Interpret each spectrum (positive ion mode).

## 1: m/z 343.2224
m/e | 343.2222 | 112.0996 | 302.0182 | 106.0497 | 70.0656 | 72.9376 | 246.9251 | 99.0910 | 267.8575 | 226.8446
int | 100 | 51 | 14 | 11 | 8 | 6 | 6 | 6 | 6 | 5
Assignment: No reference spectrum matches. Ranked ion formulas (unconfirmed): C17H31N2O5+, score 0.26. Fragments with one fitting formula: 106.0497 C3H8NO3+, 70.0656 C4H8N+. Retention time: 418 s.

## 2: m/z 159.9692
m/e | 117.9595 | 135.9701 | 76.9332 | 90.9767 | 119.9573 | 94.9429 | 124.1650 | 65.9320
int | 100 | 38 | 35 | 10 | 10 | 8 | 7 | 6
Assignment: Reads as inorganic or metal-containing ion. Estimated probability 0.80. Retention time: 432 s.

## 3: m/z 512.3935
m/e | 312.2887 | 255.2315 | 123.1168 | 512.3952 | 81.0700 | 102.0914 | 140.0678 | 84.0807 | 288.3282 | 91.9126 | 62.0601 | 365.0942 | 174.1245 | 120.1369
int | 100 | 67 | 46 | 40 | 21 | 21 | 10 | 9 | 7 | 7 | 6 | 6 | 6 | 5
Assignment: Likely formula C29H53NO6 ([M+H]+, ion C29H54NO6+). Estimated probability 0.76. Retention time: 396 s.
Structure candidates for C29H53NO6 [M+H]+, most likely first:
0.17 CCCCCCCCCCCCCC(=O)OCCN1C(C)(C)CC(OC(=O)CCC(=O)O)CC1(C)C (in silico)
0.83 none of these
Peak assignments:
62.0601 C2H8NO+
81.0700 C6H9+
84.0807 C5H10N+
102.0914 C5H12NO+
123.1168 C9H15+
255.2315 C16H31O2+
312.2887 C19H38NO2+
512.3952 C29H54NO6+ precursor

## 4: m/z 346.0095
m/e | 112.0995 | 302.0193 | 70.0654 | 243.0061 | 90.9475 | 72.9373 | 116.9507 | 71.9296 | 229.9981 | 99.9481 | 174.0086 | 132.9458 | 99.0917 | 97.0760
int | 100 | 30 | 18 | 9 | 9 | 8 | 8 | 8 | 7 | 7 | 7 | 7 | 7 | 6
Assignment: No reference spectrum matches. Formula: undetermined. Neutral losses: CO2 to 302.0193. Fragments with one fitting formula: 99.0917 C5H11N2+, 97.0760 C5H9N2+, 70.0654 C4H8N+. Commonly read as 70.0654 (proline immonium), though other structures fit. Retention time: 430 s.

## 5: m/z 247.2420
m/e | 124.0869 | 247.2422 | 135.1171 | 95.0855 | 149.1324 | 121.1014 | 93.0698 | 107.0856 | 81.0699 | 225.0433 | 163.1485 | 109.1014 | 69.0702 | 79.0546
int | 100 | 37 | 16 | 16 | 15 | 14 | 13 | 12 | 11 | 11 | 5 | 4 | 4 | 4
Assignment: Composition C18H31+; not identified further. Retention time: 408 s.

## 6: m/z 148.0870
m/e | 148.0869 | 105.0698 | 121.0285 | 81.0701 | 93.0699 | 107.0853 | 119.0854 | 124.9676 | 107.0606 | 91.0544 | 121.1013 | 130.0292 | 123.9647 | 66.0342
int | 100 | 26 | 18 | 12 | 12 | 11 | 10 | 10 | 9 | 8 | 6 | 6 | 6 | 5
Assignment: Composition C8H10N3+; not identified further. Retention time: 425 s.

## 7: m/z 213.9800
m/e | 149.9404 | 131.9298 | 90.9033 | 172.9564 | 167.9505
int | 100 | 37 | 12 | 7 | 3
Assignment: Reads as inorganic or metal-containing ion. Estimated probability 0.80. Retention time: 403 s.

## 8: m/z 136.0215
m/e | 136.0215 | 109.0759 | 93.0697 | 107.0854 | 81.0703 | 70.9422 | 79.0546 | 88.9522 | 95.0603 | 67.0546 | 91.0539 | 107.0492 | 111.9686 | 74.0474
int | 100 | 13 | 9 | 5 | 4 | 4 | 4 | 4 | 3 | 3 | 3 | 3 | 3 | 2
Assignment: Reads as inorganic or metal-containing ion. A better scan would help confirm this. Estimated probability 0.78. Retention time: 427 s.

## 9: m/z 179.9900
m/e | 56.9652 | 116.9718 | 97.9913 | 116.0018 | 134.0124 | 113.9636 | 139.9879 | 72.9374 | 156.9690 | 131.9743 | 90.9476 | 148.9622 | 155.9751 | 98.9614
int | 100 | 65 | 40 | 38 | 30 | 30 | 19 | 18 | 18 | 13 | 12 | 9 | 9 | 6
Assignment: Reads as inorganic or metal-containing ion. Estimated probability 0.80. Retention time: 399 s.

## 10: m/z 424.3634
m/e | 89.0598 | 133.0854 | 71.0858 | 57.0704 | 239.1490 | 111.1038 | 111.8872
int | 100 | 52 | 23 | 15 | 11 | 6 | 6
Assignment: Tentatively Laureth-5, CCCCCCCCCCCCOCCOCCOCCOCCOCCO or a related isomer (C22H46O6, [M+NH4]+). Likely class: Organooxygen compounds. Estimated probability 0.67. Retention time: 427 s.
Structure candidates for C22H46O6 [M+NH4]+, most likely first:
0.67 Laureth-5, CCCCCCCCCCCCOCCOCCOCCOCCOCCO
0.07 CCCCCC(C)CCCCCOCCOCCOCCOCCOCCO
0.06 CCCCCCCCC(C)CCOCCOCCOCCOCCOCCO
0.03 CCCCCCC(C)CCCCOCCOCCOCCOCCOCCO
0.17 none of these
Peak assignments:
57.0704 C4H9+
71.0858 C5H11+
239.1490 C10H23O6+ loss of C12H27N

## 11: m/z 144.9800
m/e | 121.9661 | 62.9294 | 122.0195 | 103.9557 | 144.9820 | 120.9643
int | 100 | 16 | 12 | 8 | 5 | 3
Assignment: Reads as inorganic or metal-containing ion. Estimated probability 0.80. Retention time: 429 s.

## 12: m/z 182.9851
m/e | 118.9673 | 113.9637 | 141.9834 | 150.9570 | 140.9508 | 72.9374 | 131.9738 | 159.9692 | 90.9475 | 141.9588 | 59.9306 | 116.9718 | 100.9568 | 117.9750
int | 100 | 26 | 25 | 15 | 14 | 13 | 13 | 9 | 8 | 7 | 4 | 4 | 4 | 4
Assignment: Reads as inorganic or metal-containing ion. Estimated probability 0.80. Retention time: 397 s.

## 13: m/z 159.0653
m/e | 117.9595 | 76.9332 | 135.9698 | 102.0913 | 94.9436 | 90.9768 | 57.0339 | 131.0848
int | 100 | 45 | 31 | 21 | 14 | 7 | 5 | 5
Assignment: Reads as inorganic or metal-containing ion. Estimated probability 0.80. Retention time: 434 s.

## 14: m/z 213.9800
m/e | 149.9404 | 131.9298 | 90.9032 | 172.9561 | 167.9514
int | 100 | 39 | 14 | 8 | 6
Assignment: Reads as inorganic or metal-containing ion. Estimated probability 0.80. Retention time: 433 s.

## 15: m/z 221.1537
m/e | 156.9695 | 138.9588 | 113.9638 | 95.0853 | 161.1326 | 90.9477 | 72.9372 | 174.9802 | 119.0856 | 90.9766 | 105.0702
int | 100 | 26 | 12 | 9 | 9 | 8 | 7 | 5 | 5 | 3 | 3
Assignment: Ion formula probably C14H21O2+. Much of the strong signal is not assigned to this ion. Retention time: 435 s.

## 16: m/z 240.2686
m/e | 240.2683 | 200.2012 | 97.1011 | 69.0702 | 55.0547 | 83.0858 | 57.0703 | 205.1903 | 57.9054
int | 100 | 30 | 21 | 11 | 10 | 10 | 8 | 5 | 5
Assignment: Composition C16H34N+; not identified further. Estimated probability 1.00. Retention time: 426 s.
Peak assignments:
55.0547 C4H7+ loss of C12H27N
57.0703 C4H9+ loss of C12H25N
69.0702 C5H9+ loss of C11H25N
83.0858 C6H11+ loss of C10H23N
97.1011 C7H13+ loss of C9H21N
240.2683 C16H34N+ precursor

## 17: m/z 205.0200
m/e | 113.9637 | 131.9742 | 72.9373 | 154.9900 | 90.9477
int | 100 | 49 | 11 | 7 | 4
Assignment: Reads as inorganic or metal-containing ion. Estimated probability 0.80. Retention time: 420 s.

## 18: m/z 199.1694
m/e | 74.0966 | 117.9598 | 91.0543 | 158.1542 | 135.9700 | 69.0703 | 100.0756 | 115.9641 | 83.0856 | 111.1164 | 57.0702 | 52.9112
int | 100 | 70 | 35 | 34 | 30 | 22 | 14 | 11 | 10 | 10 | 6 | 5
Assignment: Likely formula C12H22O2 ([M+H]+, ion C12H23O2+). Much of the strong signal is not assigned to this ion. Retention time: 431 s.

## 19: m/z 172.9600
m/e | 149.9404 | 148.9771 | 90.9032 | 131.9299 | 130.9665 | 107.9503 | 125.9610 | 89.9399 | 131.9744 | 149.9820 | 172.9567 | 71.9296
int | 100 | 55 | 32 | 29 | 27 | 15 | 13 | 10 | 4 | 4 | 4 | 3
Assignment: Reads as inorganic or metal-containing ion. Estimated probability 0.80. Retention time: 421 s.

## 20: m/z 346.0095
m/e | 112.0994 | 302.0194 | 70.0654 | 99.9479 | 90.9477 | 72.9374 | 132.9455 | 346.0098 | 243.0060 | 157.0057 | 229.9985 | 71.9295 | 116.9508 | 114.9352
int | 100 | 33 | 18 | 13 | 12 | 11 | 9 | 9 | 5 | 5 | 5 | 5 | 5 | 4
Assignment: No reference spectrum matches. Formula: undetermined. Neutral losses: CO2 to 302.0194. Fragments with one fitting formula: 70.0654 C4H8N+. Commonly read as 70.0654 (proline immonium), though other structures fit. Retention time: 400 s.

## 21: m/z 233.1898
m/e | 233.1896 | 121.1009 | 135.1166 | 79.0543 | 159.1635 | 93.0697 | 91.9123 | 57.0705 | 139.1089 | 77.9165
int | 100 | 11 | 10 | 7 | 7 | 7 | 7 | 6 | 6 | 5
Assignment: Likely formula C16H24O ([M+H]+, ion C16H25O+). Estimated probability 0.70. Retention time: 417 s.
Structure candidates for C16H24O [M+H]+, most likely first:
0.46 1-(2,6,6-Trimethyl-2-cyclohexen-1-yl)-1,6-heptadien-3-one, C=CCCC(=O)C=CC1C(C)=CCCC1(C)C
0.10 9,13-dimethyltetradeca-1,6,9,12-tetraen-5-one, C=CCCC(=O)C=CCC(C)=CCC=C(C)C
0.05 9,13-dimethyltetradeca-1,6,9,10-tetraen-5-one, C=CCCC(=O)C=CCC(C)=C=CCC(C)C
0.05 4-(1-adamantyl)cyclohexan-1-one, O=C1CCC(C23CC4CC(CC(C4)C2)C3)CC1
0.34 none of these
Peak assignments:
57.0705 C4H9+ loss of C12H16O
79.0543 C6H7+ loss of C10H18O
93.0697 C7H9+ loss of C9H16O
121.1009 C9H13+ loss of C7H12O
135.1166 C10H15+ loss of C6H10O
233.1896 C16H25O+ precursor

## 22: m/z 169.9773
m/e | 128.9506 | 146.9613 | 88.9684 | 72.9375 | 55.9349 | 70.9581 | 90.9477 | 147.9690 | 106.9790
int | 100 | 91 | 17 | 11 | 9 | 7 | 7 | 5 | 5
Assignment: Reads as inorganic or metal-containing ion. Estimated probability 0.80. Retention time: 416 s.

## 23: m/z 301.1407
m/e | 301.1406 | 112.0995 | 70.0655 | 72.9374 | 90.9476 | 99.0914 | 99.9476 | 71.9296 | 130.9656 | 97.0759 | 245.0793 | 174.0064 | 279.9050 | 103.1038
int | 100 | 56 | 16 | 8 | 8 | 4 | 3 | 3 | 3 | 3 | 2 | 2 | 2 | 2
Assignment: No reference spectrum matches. Ranked ion formulas (unconfirmed): C14H17N6O2+, score 0.41. Fragments with one fitting formula: 99.0914 C5H11N2+, 70.0655 C4H8N+. Commonly read as 70.0655 (proline immonium), though other structures fit. Retention time: 404 s.

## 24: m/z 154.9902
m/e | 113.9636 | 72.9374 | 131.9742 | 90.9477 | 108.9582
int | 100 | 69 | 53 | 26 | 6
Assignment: Reads as inorganic or metal-containing ion. Estimated probability 0.80. Retention time: 421 s.

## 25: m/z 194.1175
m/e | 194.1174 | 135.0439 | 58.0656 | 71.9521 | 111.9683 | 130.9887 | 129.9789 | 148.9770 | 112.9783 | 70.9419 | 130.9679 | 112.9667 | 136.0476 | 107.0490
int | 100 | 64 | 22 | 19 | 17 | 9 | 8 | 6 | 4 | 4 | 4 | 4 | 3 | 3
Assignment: Tentatively (4-carboxyphenyl)methyl-trimethylazanium, C[N+](C)(C)Cc1ccc(C(=O)O)cc1 (C11H16NO2, [M]+). Estimated probability 0.53. Retention time: 406 s.
Structure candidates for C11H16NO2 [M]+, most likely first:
0.53 (4-carboxyphenyl)methyl-trimethylazanium, C[N+](C)(C)Cc1ccc(C(=O)O)cc1
0.47 none of these
Peak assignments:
58.0656 C3H8N+ loss of C8H8O2
107.0490 C7H7O+ loss of C4H9NO
135.0439 C8H7O2+ loss of C3H9N
194.1174 C11H16NO2+ precursor

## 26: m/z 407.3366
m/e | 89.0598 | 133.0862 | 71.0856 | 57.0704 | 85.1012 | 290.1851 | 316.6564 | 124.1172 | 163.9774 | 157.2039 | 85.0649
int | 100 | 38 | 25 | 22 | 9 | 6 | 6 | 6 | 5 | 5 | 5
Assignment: [M+H]+ of C22H46O6; probably Laureth-5, CCCCCCCCCCCCOCCOCCOCCOCCOCCO or a near isomer. Likely class: Organooxygen compounds. Estimated probability 0.87. Retention time: 428 s.
Structure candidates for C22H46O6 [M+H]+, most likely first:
0.87 Laureth-5, CCCCCCCCCCCCOCCOCCOCCOCCOCCO
0.13 none of these
Peak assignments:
57.0704 C4H9+
71.0856 C5H11+
85.0649 C5H9O+
85.1012 C6H13+

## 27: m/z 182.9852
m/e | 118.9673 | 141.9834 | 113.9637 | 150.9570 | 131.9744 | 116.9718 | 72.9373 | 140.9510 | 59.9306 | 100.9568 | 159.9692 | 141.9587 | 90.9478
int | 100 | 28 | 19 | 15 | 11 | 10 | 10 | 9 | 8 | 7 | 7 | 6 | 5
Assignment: Reads as inorganic or metal-containing ion. Estimated probability 0.80. Retention time: 427 s.

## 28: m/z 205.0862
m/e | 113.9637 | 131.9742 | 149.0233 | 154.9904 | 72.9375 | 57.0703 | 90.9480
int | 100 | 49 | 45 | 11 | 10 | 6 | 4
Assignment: Composition C12H13O3+; not identified further. A better scan would help confirm this. Much of the strong signal is not assigned to this ion. Retention time: 403 s.

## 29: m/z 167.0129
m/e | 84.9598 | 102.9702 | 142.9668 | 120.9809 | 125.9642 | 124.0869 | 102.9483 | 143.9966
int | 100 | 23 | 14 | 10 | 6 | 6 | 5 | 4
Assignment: Reads as inorganic or metal-containing ion. Estimated probability 0.80. Retention time: 413 s.

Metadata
Source: Homo sapiens
Acquired on: Q Exactive
Sample: sampling clock time: 5:20; material: blood plasma; method: C18 positive mode Q Exactive; clinical group: sleep deprivation; extract: methanol-water (4:1); time: Visit2
Title: ONR Primary - Human-Plasma
